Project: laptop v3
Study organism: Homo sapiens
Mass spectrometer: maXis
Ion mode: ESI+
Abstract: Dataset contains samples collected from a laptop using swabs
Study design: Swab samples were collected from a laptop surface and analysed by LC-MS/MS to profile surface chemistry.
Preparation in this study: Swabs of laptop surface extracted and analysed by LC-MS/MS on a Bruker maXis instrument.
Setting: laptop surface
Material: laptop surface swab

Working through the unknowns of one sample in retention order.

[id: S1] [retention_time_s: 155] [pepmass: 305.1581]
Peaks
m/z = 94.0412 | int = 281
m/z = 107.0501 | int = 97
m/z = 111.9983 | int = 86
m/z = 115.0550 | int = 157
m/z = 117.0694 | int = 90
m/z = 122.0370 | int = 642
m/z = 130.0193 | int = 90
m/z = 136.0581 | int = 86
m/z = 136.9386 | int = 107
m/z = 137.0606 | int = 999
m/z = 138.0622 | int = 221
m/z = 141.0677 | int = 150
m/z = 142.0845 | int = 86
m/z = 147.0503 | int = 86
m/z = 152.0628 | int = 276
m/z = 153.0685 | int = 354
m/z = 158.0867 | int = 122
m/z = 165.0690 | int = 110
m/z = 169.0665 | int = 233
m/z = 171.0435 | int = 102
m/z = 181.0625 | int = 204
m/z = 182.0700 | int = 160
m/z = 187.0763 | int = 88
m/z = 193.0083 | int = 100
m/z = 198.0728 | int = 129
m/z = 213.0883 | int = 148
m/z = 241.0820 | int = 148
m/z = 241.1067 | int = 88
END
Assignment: Fragments with one fitting formula: 137.0606 C8H9O2+, 117.0694 C9H9+, 115.0550 C9H7+, 107.0501 C7H7O+.

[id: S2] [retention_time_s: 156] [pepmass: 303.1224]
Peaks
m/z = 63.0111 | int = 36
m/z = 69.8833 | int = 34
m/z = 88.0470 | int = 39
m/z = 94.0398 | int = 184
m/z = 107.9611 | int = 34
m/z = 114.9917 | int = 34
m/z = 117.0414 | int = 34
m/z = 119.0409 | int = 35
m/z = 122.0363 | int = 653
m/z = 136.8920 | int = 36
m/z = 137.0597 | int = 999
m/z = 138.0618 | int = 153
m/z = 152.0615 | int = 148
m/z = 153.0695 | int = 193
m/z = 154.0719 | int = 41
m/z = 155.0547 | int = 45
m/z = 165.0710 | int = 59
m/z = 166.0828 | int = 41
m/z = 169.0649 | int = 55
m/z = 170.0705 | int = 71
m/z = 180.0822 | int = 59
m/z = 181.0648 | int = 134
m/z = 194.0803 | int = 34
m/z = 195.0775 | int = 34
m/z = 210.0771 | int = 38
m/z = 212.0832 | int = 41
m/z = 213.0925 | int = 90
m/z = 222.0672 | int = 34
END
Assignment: Ion C17H19O5+, likely [M+H]+ of C17H18O5; structure open. (p = 0.83)

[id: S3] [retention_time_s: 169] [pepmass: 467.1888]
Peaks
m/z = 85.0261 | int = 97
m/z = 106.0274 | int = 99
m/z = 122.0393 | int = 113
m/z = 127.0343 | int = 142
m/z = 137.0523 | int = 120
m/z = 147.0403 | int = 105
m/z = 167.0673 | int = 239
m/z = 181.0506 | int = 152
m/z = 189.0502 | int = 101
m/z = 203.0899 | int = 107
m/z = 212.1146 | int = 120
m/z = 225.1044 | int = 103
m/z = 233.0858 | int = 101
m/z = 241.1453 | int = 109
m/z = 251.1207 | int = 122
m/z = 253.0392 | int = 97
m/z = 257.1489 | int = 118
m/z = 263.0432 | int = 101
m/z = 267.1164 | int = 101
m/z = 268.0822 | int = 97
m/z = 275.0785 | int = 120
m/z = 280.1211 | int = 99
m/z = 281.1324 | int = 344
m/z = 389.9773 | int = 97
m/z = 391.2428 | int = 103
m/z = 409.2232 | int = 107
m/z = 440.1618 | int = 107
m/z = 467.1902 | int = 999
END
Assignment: Ion formula C21H32NaO10+; adduct and structure open. Another ion of the same compound would help confirm this.

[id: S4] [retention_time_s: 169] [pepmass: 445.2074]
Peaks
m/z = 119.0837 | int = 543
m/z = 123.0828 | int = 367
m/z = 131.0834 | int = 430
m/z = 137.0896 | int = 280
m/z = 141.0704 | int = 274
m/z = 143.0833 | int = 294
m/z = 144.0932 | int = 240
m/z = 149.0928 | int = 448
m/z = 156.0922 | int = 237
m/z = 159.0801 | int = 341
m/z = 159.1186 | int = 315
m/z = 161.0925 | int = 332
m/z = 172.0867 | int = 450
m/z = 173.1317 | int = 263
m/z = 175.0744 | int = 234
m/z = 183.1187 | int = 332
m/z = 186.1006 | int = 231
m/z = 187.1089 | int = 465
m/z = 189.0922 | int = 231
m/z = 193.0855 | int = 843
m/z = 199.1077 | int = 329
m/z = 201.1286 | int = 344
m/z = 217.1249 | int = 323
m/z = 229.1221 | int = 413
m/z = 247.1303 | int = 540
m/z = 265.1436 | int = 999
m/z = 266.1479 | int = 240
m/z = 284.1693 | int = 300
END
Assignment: [M+H]+ of C21H32O10; probably dihydrophaseic acid 4-O-glucoside, CC(C=CC1(O)C2(C)COC1(C)CC(OC1OC(CO)C(O)C(O)C1O)C2)=CC(=O)O or a near isomer. Some main peaks are unassigned, so the spectrum may be mixed.

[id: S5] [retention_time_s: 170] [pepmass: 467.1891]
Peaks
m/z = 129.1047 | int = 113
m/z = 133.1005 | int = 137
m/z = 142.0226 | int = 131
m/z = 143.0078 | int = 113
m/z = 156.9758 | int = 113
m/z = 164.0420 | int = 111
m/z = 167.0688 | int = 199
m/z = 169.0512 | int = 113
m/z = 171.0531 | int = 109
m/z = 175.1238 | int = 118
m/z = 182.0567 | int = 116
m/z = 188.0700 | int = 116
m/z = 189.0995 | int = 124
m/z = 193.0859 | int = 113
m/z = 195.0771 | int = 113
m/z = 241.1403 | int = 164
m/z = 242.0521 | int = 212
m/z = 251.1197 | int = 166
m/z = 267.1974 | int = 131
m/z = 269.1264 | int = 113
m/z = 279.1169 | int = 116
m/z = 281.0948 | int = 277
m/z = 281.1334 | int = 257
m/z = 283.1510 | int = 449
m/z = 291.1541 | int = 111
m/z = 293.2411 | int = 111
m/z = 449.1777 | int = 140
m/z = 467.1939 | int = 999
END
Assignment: Losses from the precursor: H2O to 449.1777. Fragments with one fitting formula: 133.1005 C10H13+.

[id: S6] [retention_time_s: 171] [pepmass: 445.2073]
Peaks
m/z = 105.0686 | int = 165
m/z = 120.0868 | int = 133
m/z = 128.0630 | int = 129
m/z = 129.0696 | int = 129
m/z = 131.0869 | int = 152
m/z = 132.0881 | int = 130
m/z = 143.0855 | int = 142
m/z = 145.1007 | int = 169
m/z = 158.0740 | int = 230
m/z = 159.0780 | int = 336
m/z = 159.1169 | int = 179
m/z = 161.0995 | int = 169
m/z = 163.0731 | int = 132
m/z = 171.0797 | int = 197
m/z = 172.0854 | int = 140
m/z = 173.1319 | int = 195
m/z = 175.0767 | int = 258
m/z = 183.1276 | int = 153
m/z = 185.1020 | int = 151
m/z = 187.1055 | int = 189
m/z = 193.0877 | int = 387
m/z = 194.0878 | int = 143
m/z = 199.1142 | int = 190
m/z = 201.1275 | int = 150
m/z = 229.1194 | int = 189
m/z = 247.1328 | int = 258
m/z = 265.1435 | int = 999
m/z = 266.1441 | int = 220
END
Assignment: Ion formula C21H33O10+; adduct and structure open. This scan alone may not settle the call.

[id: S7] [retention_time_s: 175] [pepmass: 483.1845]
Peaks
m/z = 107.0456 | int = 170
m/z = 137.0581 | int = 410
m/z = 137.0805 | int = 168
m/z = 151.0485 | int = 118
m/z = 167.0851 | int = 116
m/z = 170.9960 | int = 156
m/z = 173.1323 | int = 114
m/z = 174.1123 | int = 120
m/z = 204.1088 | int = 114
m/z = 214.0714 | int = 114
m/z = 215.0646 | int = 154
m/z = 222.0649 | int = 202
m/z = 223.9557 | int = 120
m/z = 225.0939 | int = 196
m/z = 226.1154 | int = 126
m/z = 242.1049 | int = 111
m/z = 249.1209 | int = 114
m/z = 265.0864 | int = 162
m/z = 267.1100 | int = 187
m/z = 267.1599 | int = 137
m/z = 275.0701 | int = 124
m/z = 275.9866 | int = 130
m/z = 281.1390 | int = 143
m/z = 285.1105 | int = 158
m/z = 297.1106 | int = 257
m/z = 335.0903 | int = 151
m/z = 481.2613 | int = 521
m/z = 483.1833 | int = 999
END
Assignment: Fragments with one fitting formula: 173.1323 C13H17+.

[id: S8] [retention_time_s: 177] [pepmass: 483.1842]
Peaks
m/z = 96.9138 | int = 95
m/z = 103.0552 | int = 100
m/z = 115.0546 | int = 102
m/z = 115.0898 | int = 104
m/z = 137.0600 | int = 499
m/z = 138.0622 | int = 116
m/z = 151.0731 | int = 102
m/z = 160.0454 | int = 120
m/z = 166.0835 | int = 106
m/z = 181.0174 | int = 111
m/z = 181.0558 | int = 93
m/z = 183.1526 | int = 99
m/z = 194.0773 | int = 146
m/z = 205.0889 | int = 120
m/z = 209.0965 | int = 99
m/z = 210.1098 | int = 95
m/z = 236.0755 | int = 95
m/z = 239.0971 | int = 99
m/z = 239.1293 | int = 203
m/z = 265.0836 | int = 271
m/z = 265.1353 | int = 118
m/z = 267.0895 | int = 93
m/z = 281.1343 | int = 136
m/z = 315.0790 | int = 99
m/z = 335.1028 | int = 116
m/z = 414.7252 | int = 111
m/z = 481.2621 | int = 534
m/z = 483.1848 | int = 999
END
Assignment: Fragments with one fitting formula: 115.0546 C9H7+, 103.0552 C8H7+.

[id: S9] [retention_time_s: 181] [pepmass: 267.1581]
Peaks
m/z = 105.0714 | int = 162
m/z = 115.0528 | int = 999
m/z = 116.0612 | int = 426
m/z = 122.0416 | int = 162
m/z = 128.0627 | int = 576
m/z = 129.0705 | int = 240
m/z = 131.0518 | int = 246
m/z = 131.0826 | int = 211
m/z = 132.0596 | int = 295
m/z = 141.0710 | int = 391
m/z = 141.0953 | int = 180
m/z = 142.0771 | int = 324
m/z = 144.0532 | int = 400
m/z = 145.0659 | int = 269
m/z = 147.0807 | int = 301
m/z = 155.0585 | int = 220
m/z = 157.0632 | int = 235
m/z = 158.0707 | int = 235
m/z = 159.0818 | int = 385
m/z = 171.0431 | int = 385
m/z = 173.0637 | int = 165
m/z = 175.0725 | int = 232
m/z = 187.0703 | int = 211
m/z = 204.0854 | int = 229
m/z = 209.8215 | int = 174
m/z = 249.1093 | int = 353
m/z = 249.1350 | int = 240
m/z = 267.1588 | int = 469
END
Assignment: Ion C15H23O4+, likely [M+H]+ of C15H22O4; structure open. Some main peaks are unassigned, so the spectrum may be mixed.

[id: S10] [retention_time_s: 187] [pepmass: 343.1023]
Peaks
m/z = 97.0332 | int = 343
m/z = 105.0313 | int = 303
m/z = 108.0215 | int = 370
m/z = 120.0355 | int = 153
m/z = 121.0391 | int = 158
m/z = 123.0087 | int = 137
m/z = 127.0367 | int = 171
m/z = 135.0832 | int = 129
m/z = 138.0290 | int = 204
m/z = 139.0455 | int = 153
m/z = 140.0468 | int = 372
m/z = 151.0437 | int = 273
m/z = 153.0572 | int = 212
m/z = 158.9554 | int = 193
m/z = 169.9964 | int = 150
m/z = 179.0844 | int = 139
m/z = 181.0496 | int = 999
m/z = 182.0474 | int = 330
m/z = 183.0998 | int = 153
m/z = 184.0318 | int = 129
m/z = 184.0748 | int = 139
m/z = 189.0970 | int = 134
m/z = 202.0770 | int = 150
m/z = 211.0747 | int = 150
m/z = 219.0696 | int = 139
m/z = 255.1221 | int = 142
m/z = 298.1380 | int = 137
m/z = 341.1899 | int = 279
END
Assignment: Ion formula C15H19O9+; adduct and structure open. This scan alone may not settle the call. Some main peaks are unassigned, so the spectrum may be mixed.

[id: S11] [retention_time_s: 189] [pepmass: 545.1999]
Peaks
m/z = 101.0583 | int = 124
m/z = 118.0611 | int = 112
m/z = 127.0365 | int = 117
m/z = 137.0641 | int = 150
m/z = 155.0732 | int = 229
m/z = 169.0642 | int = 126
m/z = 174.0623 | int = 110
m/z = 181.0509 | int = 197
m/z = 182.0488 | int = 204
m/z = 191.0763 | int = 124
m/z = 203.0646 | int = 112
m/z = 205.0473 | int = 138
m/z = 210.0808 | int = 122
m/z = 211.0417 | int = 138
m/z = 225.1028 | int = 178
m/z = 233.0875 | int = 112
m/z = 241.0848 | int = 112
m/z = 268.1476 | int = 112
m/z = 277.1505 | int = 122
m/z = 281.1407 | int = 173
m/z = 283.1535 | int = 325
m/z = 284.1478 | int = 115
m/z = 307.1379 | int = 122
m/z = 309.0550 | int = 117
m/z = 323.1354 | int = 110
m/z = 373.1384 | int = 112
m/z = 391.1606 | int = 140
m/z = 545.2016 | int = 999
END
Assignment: Tentative composition C26H34NaO11+. This scan alone may not settle the call.

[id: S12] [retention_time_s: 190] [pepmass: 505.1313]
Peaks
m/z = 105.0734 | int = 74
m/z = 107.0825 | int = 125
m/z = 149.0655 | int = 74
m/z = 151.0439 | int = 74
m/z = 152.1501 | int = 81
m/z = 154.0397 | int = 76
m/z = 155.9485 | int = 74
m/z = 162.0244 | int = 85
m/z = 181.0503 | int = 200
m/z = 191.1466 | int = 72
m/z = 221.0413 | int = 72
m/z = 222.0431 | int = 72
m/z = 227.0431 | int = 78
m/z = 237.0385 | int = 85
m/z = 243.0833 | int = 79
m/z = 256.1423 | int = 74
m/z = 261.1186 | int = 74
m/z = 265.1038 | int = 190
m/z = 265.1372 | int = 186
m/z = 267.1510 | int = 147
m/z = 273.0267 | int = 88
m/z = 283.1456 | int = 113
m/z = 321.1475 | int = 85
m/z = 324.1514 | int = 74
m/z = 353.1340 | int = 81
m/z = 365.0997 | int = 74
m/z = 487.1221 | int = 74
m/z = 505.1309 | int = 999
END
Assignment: Tentative composition C22H26NaO12+. This scan alone may not settle the call.

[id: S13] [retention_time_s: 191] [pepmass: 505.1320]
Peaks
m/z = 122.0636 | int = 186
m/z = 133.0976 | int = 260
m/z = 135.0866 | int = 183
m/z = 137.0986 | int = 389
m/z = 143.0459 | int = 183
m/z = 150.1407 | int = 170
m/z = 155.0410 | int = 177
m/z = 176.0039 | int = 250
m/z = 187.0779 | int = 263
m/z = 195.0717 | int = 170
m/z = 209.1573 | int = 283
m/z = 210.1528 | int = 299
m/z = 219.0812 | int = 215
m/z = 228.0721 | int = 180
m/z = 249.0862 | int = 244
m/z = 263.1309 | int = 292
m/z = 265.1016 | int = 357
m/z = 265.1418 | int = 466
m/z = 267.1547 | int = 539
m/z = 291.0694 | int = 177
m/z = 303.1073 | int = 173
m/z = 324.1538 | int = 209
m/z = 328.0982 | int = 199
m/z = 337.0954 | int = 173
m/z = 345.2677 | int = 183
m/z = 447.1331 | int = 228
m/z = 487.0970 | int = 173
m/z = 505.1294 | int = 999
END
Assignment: Tentative composition C22H26NaO12+. This scan alone may not settle the call.

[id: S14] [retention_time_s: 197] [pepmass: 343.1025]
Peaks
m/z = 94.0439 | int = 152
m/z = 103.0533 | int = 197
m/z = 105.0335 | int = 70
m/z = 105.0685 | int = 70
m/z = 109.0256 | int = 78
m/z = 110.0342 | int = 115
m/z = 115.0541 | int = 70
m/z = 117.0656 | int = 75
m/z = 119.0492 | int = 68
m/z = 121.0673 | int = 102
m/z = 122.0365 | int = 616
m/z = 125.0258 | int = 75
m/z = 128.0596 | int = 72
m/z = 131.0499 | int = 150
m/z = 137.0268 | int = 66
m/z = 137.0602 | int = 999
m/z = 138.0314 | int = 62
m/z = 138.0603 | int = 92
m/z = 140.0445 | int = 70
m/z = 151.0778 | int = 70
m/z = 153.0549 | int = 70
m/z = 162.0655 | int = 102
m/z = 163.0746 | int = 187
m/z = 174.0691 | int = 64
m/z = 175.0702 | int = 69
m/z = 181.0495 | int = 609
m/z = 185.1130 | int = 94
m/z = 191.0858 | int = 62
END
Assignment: Tentative composition C15H19O9+. This scan alone may not settle the call. (p = 0.88)

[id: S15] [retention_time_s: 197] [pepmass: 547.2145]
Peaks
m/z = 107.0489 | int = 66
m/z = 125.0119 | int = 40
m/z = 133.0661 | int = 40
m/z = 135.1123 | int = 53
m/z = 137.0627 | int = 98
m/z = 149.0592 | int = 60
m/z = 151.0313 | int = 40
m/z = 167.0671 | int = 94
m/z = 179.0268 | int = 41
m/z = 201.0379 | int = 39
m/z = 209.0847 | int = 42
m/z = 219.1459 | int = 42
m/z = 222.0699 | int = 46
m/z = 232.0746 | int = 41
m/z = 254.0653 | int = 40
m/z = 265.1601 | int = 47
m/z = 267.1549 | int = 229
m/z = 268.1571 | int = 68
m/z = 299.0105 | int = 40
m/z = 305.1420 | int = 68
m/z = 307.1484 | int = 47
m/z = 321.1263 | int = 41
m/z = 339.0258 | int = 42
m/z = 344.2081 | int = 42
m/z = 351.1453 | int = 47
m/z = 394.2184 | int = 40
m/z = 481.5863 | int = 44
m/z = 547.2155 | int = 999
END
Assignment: Tentative composition C26H36NaO11+. Another ion of the same compound would help confirm this.

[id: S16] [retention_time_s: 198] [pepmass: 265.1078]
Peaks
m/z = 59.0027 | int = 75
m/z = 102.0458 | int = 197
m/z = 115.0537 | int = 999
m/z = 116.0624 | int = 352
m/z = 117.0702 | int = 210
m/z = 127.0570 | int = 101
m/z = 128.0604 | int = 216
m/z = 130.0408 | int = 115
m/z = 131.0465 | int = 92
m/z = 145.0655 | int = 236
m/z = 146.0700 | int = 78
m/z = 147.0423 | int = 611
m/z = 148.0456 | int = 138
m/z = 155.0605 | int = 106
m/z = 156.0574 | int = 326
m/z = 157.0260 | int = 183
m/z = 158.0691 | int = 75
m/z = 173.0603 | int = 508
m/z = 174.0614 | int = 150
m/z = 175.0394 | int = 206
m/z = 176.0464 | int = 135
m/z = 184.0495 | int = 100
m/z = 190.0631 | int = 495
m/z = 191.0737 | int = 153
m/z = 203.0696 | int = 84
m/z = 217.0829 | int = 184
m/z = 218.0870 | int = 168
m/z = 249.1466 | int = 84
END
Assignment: Ion C14H17O5+, likely [M+H]+ of C14H16O5; structure open. (p = 0.75).
Structure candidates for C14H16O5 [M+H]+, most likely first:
COC(=O)C=CC=Cc1cc(OC)c(O)c(OC)c1 0.10
something else 0.90

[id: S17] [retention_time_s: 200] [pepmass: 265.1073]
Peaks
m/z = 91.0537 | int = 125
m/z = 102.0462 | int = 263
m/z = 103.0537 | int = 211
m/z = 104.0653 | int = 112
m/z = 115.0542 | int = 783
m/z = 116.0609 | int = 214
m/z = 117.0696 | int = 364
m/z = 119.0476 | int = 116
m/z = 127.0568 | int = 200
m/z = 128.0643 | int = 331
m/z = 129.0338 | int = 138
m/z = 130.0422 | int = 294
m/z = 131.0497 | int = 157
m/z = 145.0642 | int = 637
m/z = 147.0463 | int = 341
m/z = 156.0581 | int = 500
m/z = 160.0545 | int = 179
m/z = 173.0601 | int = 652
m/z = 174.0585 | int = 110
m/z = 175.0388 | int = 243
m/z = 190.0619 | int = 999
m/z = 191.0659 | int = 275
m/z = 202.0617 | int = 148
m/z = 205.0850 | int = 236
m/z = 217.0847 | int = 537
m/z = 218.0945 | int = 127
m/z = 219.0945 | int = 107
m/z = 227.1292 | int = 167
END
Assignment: Ion C14H17O5+, likely [M+H]+ of C14H16O5; structure open. (p = 0.75).
Structure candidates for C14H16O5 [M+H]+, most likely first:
COC(=O)C=CC=Cc1cc(OC)c(O)c(OC)c1 0.10
something else 0.90

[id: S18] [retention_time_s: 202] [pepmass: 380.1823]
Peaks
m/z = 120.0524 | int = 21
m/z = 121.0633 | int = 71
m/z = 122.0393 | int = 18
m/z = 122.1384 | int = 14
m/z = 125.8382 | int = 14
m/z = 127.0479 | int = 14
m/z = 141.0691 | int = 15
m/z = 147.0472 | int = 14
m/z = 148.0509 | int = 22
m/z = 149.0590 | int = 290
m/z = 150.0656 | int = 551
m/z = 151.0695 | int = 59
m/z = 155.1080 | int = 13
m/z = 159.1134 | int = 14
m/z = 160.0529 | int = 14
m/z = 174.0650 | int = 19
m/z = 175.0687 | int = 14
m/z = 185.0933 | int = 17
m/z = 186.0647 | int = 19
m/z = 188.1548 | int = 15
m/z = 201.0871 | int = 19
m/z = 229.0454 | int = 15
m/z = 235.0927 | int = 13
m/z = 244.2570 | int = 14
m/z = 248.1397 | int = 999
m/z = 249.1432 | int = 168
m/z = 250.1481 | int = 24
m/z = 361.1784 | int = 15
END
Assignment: [M+H]+ of C18H25N3O6, probably CCCCCC(=O)Cc1cnc2ccn(C3OC(CO)C(O)C3O)c(=O)n12. Class: Pyrimidine nucleosides. (p = 0.74).
Structure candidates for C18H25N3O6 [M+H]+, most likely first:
CCCCCC(=O)Cc1cnc2ccn(C3OC(CO)C(O)C3O)c(=O)n12 0.74
something else 0.26

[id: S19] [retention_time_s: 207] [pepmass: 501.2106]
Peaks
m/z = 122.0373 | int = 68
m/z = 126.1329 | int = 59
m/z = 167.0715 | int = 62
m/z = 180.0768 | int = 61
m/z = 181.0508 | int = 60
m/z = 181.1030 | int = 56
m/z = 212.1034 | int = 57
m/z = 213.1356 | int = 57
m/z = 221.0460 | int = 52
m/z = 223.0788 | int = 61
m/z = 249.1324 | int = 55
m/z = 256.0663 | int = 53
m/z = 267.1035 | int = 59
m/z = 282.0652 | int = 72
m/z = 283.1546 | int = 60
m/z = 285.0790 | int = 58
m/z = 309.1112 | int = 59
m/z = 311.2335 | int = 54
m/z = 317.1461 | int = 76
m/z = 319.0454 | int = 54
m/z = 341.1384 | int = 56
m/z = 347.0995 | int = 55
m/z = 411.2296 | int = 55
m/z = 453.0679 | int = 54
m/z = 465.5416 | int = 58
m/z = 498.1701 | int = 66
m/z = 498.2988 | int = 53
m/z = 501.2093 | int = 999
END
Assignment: Tentative composition C25H34NaO9+. Another ion of the same compound would help confirm this.
